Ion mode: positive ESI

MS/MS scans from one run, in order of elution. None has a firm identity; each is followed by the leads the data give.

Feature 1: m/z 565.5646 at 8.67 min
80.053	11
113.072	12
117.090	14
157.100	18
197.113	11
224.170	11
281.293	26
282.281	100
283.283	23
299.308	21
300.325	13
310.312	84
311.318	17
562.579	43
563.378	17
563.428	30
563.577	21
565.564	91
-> Composition C36H73N2O2+; not identified further. This scan alone may not settle the call.

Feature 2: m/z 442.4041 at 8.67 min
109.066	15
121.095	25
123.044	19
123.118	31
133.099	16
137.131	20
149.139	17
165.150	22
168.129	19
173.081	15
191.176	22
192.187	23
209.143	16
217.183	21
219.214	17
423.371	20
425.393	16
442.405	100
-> Best ion formula, uncertain: C30H52NO+. This scan alone may not settle the call. Much of the strong signal is not assigned to this ion.

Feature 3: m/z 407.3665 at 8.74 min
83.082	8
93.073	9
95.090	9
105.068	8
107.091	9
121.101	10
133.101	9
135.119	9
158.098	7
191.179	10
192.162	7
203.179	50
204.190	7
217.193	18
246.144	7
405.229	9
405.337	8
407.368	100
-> Best ion formula, uncertain: C30H47+.

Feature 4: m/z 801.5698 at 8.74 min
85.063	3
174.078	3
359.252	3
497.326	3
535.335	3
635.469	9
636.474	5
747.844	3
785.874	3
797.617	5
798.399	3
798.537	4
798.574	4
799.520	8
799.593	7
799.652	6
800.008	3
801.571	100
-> Best ion formula, uncertain: C42H82NaO12+. This scan alone may not settle the call.

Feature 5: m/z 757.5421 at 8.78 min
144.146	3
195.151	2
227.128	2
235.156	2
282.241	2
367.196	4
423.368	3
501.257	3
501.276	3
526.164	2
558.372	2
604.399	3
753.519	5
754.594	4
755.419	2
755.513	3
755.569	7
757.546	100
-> Best ion formula, uncertain: C40H78NaO11+. This ion alone may not settle the call.

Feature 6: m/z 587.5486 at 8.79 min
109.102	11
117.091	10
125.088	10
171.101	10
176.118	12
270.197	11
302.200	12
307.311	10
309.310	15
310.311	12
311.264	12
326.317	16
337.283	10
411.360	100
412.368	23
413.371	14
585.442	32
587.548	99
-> Best ion formula, uncertain: C36H72N2NaO2+. This ion alone may not settle the call.

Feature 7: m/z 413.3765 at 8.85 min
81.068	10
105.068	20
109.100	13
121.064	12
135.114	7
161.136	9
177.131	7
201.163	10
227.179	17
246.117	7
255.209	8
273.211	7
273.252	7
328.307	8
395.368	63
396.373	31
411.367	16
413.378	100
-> Composition C29H49O+; not identified further.

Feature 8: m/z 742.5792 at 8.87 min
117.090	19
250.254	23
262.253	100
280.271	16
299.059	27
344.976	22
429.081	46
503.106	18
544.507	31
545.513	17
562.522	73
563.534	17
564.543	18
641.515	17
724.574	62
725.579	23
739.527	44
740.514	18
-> Composition C42H80NO9+; not identified further. This scan alone may not settle the call.

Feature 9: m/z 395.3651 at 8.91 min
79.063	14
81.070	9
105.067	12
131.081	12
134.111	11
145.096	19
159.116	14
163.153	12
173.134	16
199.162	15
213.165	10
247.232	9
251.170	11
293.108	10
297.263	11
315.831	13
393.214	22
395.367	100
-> Best ion formula, uncertain: C29H47+. This scan alone may not settle the call. Much of the strong signal is not assigned to this ion.

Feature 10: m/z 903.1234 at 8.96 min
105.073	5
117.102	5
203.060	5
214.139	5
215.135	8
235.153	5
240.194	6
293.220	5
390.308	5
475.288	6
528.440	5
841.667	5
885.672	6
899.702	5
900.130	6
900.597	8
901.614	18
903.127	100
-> Unassigned.

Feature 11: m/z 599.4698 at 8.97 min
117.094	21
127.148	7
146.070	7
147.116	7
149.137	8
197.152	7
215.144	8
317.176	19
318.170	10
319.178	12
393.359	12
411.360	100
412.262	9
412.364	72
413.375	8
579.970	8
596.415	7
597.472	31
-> Best ion formula, uncertain: C38H63O5+. This scan alone may not settle the call.

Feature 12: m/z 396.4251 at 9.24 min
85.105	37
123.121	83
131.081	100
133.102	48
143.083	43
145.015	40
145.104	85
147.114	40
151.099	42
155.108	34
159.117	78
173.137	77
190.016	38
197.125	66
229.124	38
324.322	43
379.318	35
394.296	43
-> Low-mass fragments fit 159.117 C12H15+, 133.102 C10H13+, 131.081 C5H11N2O2+.

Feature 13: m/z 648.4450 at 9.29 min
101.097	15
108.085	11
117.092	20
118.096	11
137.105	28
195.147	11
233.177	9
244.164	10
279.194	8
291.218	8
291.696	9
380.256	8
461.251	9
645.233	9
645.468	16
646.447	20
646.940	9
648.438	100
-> Low-mass fragments fit 101.097 C6H13O+.

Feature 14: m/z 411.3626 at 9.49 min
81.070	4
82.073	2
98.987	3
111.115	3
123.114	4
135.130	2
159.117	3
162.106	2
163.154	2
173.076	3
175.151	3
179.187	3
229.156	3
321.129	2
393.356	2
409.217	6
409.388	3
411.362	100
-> Best ion formula, uncertain: C29H47O+. This scan alone may not settle the call.

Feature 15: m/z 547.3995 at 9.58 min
163.061	9 = C6H11O5+
193.013	39 = C9H5O5+
210.040	7
217.101	7 = C17H13+
250.082	7
261.117	6
268.122	6
279.050	6
282.116	7
305.139	100 = C17H21O5+
306.139	18
307.135	7
323.134	16
431.274	6
519.289	9
531.191	7
544.387	7
545.413	18
-> Likely formula C33H54O6 ([M+H]+, ion C33H55O6+).
Ranked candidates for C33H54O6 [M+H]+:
Tris(2-ethylhexyl)trimellitate, CCCCC(CC)COC(=O)c1ccc(C(=O)OCC(CC)CCCC)c(C(=O)OCC(CC)CCCC)c1 (0.30)
trioctyl benzene-1,2,4-tricarboxylate, CCCCCCCCOC(=O)c1ccc(C(=O)OCCCCCCCC)c(C(=O)OCCCCCCCC)c1 (0.22)
not listed (0.48)

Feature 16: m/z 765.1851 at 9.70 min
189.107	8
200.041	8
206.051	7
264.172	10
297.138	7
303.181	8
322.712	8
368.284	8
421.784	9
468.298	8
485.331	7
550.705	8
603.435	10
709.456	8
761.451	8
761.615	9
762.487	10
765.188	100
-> Best ion formula, uncertain: C32H38NaO20+. This scan alone may not settle the call.

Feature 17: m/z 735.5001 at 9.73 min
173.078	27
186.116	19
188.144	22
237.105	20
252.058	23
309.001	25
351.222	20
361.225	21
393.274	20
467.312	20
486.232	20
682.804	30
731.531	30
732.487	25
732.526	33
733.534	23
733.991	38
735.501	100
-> Best ion formula, uncertain: C42H71O10+. This scan alone may not settle the call.

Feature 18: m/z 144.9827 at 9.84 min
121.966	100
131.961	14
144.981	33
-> Reads as inorganic or metal-containing ion.

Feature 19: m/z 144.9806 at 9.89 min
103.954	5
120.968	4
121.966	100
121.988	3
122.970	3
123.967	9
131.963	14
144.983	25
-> Reads as inorganic or metal-containing ion.

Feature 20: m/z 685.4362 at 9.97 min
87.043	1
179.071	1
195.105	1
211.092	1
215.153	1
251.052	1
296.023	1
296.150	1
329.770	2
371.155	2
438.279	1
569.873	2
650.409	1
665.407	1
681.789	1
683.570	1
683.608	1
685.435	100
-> Composition C42H63NaO4P+; not identified further. This ion alone may not settle the call.

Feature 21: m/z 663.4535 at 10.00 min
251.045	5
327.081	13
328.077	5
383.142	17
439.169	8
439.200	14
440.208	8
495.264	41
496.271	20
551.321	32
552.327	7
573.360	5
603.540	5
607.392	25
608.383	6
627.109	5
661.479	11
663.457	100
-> Composition C42H64O4P+; not identified further. This scan alone may not settle the call.

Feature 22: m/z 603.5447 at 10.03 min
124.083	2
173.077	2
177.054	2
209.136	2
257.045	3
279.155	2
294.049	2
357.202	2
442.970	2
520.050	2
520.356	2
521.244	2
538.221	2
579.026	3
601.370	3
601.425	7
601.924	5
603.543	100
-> Best ion formula, uncertain: C36H72N2NaO3+. This ion alone may not settle the call.

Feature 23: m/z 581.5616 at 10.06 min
221.115	4
282.280	100 = C18H36NO+
283.286	10
284.271	7
284.807	4
310.308	4
315.302	6 = C18H39N2O2+
325.323	34 = C20H41N2O+
326.307	17
343.340	31
344.337	8
415.046	4
415.088	4
563.540	11
565.241	4
578.991	4
579.343	8
581.564	64 = C36H73N2O3+ precursor
-> Best ion formula, uncertain: C36H73N2O3+.

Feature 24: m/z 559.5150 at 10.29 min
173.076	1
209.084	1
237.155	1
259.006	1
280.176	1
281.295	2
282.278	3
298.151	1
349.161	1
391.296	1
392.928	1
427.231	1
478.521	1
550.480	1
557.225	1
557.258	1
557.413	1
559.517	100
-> Best ion formula, uncertain: C34H68N2NaO2+. This ion alone may not settle the call.

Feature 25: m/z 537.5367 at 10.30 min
90.976	7
123.042	4
138.981	4
180.058	4
190.881	5
217.042	4
219.093	4
271.064	6
281.298	17
282.278	100 = C18H36NO+
283.279	20
299.307	18 = C18H39N2O+
318.791	5
395.174	4
476.946	5
492.121	6
495.079	4
537.539	49 = C34H69N2O2+ precursor
-> [M+H]+ of C34H68N2O2; a weak lead is N-[2-(hexadecanoylamino)ethyl]hexadecanamide, CCCCCCCCCCCCCCCC(=O)NCCNC(=O)CCCCCCCCCCCCCCC or something close to it. Likely class: Fatty Acyls.
Ranked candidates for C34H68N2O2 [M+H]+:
N-[2-(hexadecanoylamino)ethyl]hexadecanamide, CCCCCCCCCCCCCCCC(=O)NCCNC(=O)CCCCCCCCCCCCCCC (0.67)
not listed (0.33)
